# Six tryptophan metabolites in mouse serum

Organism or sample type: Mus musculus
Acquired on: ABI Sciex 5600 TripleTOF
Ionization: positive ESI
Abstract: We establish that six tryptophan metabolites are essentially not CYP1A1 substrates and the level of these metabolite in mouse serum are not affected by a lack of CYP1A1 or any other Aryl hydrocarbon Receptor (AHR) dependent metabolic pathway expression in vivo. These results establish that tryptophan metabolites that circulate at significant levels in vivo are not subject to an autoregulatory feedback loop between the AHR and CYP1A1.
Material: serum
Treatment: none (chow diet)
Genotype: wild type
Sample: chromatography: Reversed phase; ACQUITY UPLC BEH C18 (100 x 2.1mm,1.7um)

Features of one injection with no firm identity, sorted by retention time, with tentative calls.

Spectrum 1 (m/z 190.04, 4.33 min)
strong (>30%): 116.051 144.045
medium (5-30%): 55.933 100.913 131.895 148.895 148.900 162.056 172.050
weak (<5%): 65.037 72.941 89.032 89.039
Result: Reads as inorganic or metal-containing ion. A better scan would help confirm this.

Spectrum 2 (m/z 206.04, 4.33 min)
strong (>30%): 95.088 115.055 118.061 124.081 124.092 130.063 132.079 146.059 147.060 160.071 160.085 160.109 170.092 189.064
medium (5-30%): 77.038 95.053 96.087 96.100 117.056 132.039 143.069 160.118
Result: Reads as siloxane background ion. A better scan would help confirm this.

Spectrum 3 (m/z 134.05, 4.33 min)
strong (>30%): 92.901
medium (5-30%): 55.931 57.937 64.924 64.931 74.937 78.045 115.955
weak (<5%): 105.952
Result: Reads as inorganic or metal-containing ion.

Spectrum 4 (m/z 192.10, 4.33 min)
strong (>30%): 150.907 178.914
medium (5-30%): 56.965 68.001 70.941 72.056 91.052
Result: Reads as inorganic or metal-containing ion. A better scan would help confirm this.

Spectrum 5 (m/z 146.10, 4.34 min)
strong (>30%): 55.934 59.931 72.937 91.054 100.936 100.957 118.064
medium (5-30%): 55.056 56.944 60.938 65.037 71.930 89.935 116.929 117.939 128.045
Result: Reads as inorganic or metal-containing ion.

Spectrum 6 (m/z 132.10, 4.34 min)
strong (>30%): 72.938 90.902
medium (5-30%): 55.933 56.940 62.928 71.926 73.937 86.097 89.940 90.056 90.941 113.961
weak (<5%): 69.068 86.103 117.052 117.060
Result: Unassigned.

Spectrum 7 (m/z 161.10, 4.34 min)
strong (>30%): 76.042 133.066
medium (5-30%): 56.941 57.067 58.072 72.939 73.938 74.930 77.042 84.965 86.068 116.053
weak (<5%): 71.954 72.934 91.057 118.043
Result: Reads as inorganic or metal-containing ion. A better scan would help confirm this.

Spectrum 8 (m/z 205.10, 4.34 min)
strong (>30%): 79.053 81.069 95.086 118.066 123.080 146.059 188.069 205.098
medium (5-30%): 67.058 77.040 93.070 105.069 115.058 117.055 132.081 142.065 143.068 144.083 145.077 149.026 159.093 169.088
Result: Reads as inorganic or metal-containing ion. A better scan would help confirm this.

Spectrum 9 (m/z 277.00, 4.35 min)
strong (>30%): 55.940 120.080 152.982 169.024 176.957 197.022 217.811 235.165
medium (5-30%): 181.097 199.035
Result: Reads as inorganic or metal-containing ion. A better scan would help confirm this.

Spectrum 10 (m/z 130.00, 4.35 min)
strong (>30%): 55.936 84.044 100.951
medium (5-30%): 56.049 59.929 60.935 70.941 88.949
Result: Reads as inorganic or metal-containing ion. A better scan would help confirm this.

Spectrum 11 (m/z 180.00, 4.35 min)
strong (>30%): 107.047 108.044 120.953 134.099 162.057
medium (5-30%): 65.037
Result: Reads as inorganic or metal-containing ion. A better scan would help confirm this.

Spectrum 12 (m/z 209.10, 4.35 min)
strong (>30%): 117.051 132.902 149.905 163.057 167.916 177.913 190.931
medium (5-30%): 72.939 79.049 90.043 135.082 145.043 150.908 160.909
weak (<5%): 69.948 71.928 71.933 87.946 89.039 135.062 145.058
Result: Reads as inorganic or metal-containing ion.

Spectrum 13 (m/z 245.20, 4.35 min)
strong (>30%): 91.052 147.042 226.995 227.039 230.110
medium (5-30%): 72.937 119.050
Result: Reads as inorganic or metal-containing ion. A better scan would help confirm this.

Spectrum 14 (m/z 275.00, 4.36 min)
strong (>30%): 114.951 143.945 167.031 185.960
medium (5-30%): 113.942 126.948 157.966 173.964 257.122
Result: Reads as inorganic or metal-containing ion. A better scan would help confirm this.

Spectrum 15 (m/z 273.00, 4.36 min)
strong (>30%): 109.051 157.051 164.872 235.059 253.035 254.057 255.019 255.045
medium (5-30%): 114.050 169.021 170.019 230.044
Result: Reads as inorganic or metal-containing ion. A better scan would help confirm this.
